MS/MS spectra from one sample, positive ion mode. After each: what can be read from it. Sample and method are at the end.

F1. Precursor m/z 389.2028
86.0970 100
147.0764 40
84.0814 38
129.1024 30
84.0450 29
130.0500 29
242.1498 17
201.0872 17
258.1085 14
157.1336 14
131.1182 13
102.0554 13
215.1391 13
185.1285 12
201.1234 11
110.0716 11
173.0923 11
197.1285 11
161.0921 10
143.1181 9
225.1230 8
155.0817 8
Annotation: C16H29N4O7+; most likely C16H28N4O7 as [M+H]+. No structure assigned. Likely class: Polypeptides. This scan alone may not settle the call. Eluted at 1.1 min.
Peak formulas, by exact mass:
  84.0450 C4H6NO+
  84.0814 C5H10N+
  86.0970 C5H12N+
  102.0554 C4H8NO2+
  110.0716 C5H8N3+
  129.1024 C6H13N2O+
  130.0500 C5H8NO3+
  131.1182 C6H15N2O+
  143.1181 C7H15N2O+
  147.0764 C5H11N2O3+
  155.0817 C7H11N2O2+
  157.1336 C8H17N2O+
  161.0921 C6H13N2O3+
  173.0923 C7H13N2O3+
  185.1285 C9H17N2O2+
  197.1285 C10H17N2O2+
  201.0872 C8H13N2O4+
  201.1234 C9H17N2O3+
  215.1391 C10H19N2O3+
  225.1230 C11H17N2O3+
  242.1498 C11H20N3O3+
  258.1085 C10H16N3O5+

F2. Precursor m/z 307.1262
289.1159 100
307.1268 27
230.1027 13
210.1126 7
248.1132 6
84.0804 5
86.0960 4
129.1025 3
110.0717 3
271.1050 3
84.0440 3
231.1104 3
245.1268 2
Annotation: C13H20N2NaO5+; most likely C13H20N2O5 as [M+Na]+. No structure assigned. Eluted at 1.1 min.
Peak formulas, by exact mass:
  84.0804 C5H10N+
  210.1126 C11H16NO3+
  230.1027 C10H16NO5+
  289.1159 C13H18N2NaO4+
  307.1268 precursor
Candidates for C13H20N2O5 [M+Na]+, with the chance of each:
  19% Palythene, CC=CNC1=C(OC)C(=NCC(=O)O)CC(O)(CO)C1
  5% COC1=C(NCC(=O)O)CCCCCC1=NCC(=O)O
  76% other

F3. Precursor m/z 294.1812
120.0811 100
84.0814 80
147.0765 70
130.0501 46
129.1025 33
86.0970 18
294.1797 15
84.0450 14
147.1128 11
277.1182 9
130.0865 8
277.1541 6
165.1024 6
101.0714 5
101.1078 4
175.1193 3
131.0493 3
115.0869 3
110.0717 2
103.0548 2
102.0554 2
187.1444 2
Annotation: Tentatively phenylalanyllysine, NCCCCC(NC(=O)C(N)Cc1ccccc1)C(=O)O or a related isomer (C15H23N3O3, [M+H]+). Eluted at 1.2 min.
Peak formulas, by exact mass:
  84.0450 C4H6NO+
  84.0814 C5H10N+
  86.0970 C5H12N+
  101.0714 C4H9N2O+
  120.0811 C8H10N+
  129.1025 C6H13N2O+
  130.0501 C5H8NO3+
  130.0865 C6H12NO2+
  147.0765 C5H11N2O3+
  147.1128 C6H15N2O2+
  165.1024 C9H13N2O+
  277.1541 C15H21N2O3+
  294.1797 precursor
Candidates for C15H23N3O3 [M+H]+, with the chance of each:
  39% phenylalanyllysine, NCCCCC(NC(=O)C(N)Cc1ccccc1)C(=O)O
  25% Lysylphenylalanine, NCCCCC(N)C(=O)NC(Cc1ccccc1)C(=O)O
  3% NC(CCCCNC(=O)C(N)Cc1ccccc1)C(=O)O
  33% other

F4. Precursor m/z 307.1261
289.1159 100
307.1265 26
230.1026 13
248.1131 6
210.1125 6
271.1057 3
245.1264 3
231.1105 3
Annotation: C13H20N2NaO5+; most likely C13H20N2O5 as [M+Na]+. No structure assigned. Eluted at 1.2 min.
Peak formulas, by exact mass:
  210.1125 C11H16NO3+
  230.1026 C10H16NO5+
  289.1159 C13H18N2NaO4+
  307.1265 precursor
Candidates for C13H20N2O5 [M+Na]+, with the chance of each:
  19% Palythene, CC=CNC1=C(OC)C(=NCC(=O)O)CC(O)(CO)C1
  5% COC1=C(NCC(=O)O)CCCCCC1=NCC(=O)O
  76% other

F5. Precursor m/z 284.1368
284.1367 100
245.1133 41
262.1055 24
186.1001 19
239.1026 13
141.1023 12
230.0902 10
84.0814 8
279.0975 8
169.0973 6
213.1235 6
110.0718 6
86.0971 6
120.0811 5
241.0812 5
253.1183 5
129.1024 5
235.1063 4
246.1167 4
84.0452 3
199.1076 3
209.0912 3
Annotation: By mass alone: 169.0973 C8H13N2O2+, 141.1023 C7H13N2O+, 129.1024 C6H13N2O+, 120.0811 C8H10N+, 110.0718 C5H8N3+. Often a marker: 110.0718 (histidine immonium); isomers are possible. Eluted at 1.4 min.

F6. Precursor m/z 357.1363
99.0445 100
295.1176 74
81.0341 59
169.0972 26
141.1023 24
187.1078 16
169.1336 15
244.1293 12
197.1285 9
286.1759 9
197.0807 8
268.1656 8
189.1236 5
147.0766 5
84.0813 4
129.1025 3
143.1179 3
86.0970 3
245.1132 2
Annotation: By mass alone: 169.0972 C8H13N2O2+, 141.1023 C7H13N2O+, 99.0445 C5H7O2+. Eluted at 1.4 min.

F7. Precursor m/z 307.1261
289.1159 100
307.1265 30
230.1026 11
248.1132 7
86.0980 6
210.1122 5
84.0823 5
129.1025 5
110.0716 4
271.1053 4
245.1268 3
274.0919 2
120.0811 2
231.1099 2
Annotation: C13H20N2NaO5+; most likely C13H20N2O5 as [M+Na]+. No structure assigned. Eluted at 1.4 min.
Peak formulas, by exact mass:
  129.1025 C6H13N2O+
  210.1122 C11H16NO3+
  230.1026 C10H16NO5+
  289.1159 C13H18N2NaO4+
  307.1265 precursor
Candidates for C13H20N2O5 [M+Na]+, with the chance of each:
  19% Palythene, CC=CNC1=C(OC)C(=NCC(=O)O)CC(O)(CO)C1
  5% COC1=C(NCC(=O)O)CCCCCC1=NCC(=O)O
  76% other

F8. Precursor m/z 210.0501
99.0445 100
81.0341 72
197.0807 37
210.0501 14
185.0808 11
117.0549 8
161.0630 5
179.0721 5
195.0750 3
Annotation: By mass alone: 117.0549 C5H9O3+, 99.0445 C5H7O2+, 81.0341 C5H5O+. Eluted at 1.4 min.

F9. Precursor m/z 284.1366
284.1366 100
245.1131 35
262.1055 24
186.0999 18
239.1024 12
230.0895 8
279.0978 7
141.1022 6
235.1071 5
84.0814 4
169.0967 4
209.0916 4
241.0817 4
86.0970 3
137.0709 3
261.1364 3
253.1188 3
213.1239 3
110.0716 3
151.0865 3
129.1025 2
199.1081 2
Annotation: By mass alone: 151.0865 C8H11N2O+, 141.1022 C7H13N2O+, 137.0709 C7H9N2O+, 129.1025 C6H13N2O+, 110.0716 C5H8N3+, 86.0970 C5H12N+. Eluted at 1.5 min.

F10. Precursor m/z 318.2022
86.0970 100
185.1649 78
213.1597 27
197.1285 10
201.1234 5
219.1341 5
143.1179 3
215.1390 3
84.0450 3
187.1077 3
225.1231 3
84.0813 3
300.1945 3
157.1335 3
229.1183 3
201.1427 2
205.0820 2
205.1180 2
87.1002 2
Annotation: Tentatively Ile-Ser-Val, CCC(C)C(N)C(=O)NC(CO)C(=O)NC(C(=O)O)C(C)C or a related isomer (C14H27N3O5, [M+H]+). Likely class: Polypeptides. Eluted at 1.5 min.
Peak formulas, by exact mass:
  86.0970 C5H12N+
  185.1649 C10H21N2O+
  197.1285 C10H17N2O2+
  201.1234 C9H17N2O3+
  213.1597 C11H21N2O2+
  219.1341 C9H19N2O4+

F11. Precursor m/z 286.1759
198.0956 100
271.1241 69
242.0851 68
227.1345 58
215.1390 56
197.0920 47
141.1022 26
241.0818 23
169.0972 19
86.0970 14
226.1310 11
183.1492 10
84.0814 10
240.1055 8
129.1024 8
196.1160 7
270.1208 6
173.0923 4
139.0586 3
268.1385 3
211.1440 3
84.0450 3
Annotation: C13H24N3O4+; most likely C13H23N3O4 as [M+H]+. No structure assigned. Eluted at 1.5 min.

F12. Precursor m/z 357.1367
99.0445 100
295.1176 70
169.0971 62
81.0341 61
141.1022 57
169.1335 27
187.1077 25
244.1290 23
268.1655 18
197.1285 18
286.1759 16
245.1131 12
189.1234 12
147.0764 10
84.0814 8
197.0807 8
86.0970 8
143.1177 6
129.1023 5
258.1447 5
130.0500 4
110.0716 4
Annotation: By mass alone: 169.0971 C8H13N2O2+, 147.0764 C5H11N2O3+, 143.1177 C7H15N2O+, 141.1022 C7H13N2O+, 129.1023 C6H13N2O+, 99.0445 C5H7O2+, 86.0970 C5H12N+, 84.0814 C5H10N+. Eluted at 1.5 min.

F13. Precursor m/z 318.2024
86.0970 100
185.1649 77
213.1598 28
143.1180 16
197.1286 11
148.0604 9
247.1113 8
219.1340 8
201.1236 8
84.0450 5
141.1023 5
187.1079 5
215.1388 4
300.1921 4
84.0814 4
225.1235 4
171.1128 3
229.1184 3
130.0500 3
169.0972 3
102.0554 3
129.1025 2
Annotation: Tentatively Ile-Ser-Val, CCC(C)C(N)C(=O)NC(CO)C(=O)NC(C(=O)O)C(C)C or a related isomer (C14H27N3O5, [M+H]+). Likely class: Polypeptides. Eluted at 1.6 min.
Peak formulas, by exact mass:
  84.0450 C4H6NO+
  86.0970 C5H12N+
  141.1023 C7H13N2O+
  143.1180 C7H15N2O+
  148.0604 C5H10NO4+
  185.1649 C10H21N2O+
  187.1079 C8H15N2O3+
  197.1286 C10H17N2O2+
  201.1236 C9H17N2O3+
  213.1598 C11H21N2O2+
  215.1388 C10H19N2O3+
  219.1340 C9H19N2O4+
  300.1921 C14H26N3O4+

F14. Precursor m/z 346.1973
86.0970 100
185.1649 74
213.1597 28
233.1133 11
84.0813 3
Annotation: C15H28N3O6+; most likely C15H27N3O6 as [M+H]+. No structure assigned. Likely class: Polypeptides. Eluted at 1.6 min.
Peak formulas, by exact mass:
  86.0970 C5H12N+
  185.1649 C10H21N2O+
  213.1597 C11H21N2O2+
  233.1133 C9H17N2O5+
Candidates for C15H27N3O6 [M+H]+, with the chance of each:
  30% Leu-Val-Asp, CC(C)CC(N)C(=O)NC(C(=O)NC(CC(=O)O)C(=O)O)C(C)C
  10% Ile-Val-Asp, CCC(C)C(N)C(=O)NC(C(=O)NC(CC(=O)O)C(=O)O)C(C)C
  60% other

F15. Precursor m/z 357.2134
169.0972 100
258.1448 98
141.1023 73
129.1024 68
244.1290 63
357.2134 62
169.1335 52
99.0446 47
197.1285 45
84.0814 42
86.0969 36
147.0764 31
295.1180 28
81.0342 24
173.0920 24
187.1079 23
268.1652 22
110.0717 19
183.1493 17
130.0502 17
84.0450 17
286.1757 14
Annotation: C16H29N4O5+; most likely C16H28N4O5 as [M+H]+. No structure assigned. Eluted at 1.7 min.
Peak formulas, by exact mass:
  81.0342 C5H5O+
  84.0450 C4H6NO+
  84.0814 C5H10N+
  86.0969 C5H12N+
  99.0446 C5H7O2+
  110.0717 C5H8N3+
  129.1024 C6H13N2O+
  130.0502 C5H8NO3+
  141.1023 C7H13N2O+
  147.0764 C5H11N2O3+
  169.0972 C8H13N2O2+
  169.1335 C9H17N2O+
  173.0920 C7H13N2O3+
  183.1493 C10H19N2O+
  187.1079 C8H15N2O3+
  197.1285 C10H17N2O2+
  244.1290 C10H18N3O4+
  258.1448 C11H20N3O4+
  268.1652 C13H22N3O3+
  286.1757 C13H24N3O4+
  357.2134 precursor

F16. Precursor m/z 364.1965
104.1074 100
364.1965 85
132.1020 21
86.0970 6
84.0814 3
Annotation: Tentative formulas, best first: C16H30NO8+ (score 0.66, explains 66%). By mass alone: 132.1020 C6H14NO2+, 104.1074 C5H14NO+. Often a marker: 104.1074 (choline); isomers are possible. Eluted at 1.7 min.

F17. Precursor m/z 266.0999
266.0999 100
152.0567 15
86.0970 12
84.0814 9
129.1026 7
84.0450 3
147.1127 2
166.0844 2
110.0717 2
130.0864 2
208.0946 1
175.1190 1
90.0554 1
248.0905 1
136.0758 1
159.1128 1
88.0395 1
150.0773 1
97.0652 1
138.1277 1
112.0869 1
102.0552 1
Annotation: Tentative composition C11H17NNaO5+. This ion alone may not settle the call. Eluted at 1.7 min.
Peak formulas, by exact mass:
  84.0450 C4H6NO+
  84.0814 C5H10N+
  86.0970 C5H12N+
  88.0395 C3H6NO2+
  90.0554 C3H8NO2+
  97.0652 C6H9O+
  102.0552 C4H8NO2+
  130.0864 C6H12NO2+
  136.0758 C8H10NO+
  138.1277 C9H16N+
  166.0844 C7H13NNaO2+
  208.0946 C9H15NNaO3+
  248.0905 C11H15NNaO4+
  266.0999 precursor

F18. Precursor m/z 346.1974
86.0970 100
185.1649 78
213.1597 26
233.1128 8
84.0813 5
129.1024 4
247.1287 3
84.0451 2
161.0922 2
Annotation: C15H28N3O6+; most likely C15H27N3O6 as [M+H]+. No structure assigned. Likely class: Polypeptides. Eluted at 1.7 min.
Peak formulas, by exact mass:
  84.0813 C5H10N+
  86.0970 C5H12N+
  185.1649 C10H21N2O+
  213.1597 C11H21N2O2+
  233.1128 C9H17N2O5+
Candidates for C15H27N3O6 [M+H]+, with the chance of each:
  30% Leu-Val-Asp, CC(C)CC(N)C(=O)NC(C(=O)NC(CC(=O)O)C(=O)O)C(C)C
  10% Ile-Val-Asp, CCC(C)C(N)C(=O)NC(C(=O)NC(CC(=O)O)C(=O)O)C(C)C
  60% other

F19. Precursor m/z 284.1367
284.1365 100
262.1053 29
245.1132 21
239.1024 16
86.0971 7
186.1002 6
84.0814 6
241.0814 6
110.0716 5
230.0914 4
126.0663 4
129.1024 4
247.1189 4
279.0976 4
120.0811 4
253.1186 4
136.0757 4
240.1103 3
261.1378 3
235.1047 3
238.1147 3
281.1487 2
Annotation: By mass alone: 136.0757 C8H10NO+, 129.1024 C6H13N2O+, 126.0663 C5H8N3O+, 120.0811 C8H10N+, 110.0716 C5H8N3+. Often a marker: 110.0716 (histidine immonium); isomers are possible. Eluted at 1.7 min.

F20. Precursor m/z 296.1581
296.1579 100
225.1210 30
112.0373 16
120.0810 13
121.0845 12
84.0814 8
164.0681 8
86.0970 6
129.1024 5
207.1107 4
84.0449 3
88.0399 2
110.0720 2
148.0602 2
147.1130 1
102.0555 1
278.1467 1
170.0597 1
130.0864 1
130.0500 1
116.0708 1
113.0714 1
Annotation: C12H23N3NaO4+; most likely C12H23N3O4 as [M+Na]+. No structure assigned. Eluted at 1.7 min.
Peak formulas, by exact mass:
  84.0449 C4H6NO+
  84.0814 C5H10N+
  86.0970 C5H12N+
  88.0399 C3H6NO2+
  102.0555 C4H8NO2+
  110.0720 C5H8N3+
  112.0373 C3H7NNaO2+
  120.0810 C8H10N+
  129.1024 C6H13N2O+
  147.1130 C6H15N2O2+
  148.0602 C5H10NO4+
  164.0681 C7H11NNaO2+
  207.1107 C9H16N2NaO2+
  225.1210 C9H18N2NaO3+
  296.1579 precursor

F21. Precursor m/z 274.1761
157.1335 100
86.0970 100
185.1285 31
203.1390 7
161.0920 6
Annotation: C12H24N3O4+; most likely C12H23N3O4 as [M+H]+. No structure assigned. Likely class: Polypeptides. Eluted at 1.7 min.
Peak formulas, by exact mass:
  86.0970 C5H12N+
  157.1335 C8H17N2O+
  161.0920 C6H13N2O3+
  185.1285 C9H17N2O2+
  203.1390 C9H19N2O3+
Candidates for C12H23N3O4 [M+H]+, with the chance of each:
  13% Ile-Ala-Ala, CCC(C)C(N)C(=O)NC(C)C(=O)NC(C)C(=O)O
  7% Leu-Ala-Ala, CC(C)CC(N)C(=O)NC(C)C(=O)NC(C)C(=O)O
  5% Ala-Ile-Ala, CCC(C)C(NC(=O)C(C)N)C(=O)NC(C)C(=O)O
  3% Ala-Leu-Ala, CC(C)CC(NC(=O)C(C)N)C(=O)NC(C)C(=O)O
  72% other

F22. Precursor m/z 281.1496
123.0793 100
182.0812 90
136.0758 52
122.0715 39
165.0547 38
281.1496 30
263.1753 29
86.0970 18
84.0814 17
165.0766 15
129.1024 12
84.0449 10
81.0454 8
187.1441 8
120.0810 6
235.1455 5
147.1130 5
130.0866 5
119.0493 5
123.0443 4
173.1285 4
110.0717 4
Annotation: C14H21N2O4+; most likely C14H20N2O4 as [M+H]+. No structure assigned. Eluted at 1.8 min.
Peak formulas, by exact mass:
  81.0454 C4H5N2+
  84.0449 C4H6NO+
  84.0814 C5H10N+
  86.0970 C5H12N+
  119.0493 C8H7O+
  120.0810 C8H10N+
  123.0443 C7H7O2+
  129.1024 C6H13N2O+
  130.0866 C6H12NO2+
  136.0758 C8H10NO+
  147.1130 C6H15N2O2+
  165.0547 C9H9O3+
  182.0812 C9H12NO3+
  281.1496 precursor
Candidates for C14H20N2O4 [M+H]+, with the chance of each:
  7% 2-(5-aminopentanoylamino)-3-(4-hydroxyphenyl)propanoic acid, NCCCCC(=O)NC(Cc1ccc(O)cc1)C(=O)O
  6% Val-Tyr, CC(C)C(N)C(=O)NC(Cc1ccc(O)cc1)C(=O)O
  87% other

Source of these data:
Study organism: Lingulodinium
Instrument: Q Exactive
Preparation in this study: PPL solid-phase extraction of seawater DOM and sea spray aerosol samples; untargeted LC-MS/MS on a Q Exactive in positive mode.
Sample: setting: coastal pier, red tide bloom; material: seawater dissolved organic matter (PPL extracted); method: positive mode
Title: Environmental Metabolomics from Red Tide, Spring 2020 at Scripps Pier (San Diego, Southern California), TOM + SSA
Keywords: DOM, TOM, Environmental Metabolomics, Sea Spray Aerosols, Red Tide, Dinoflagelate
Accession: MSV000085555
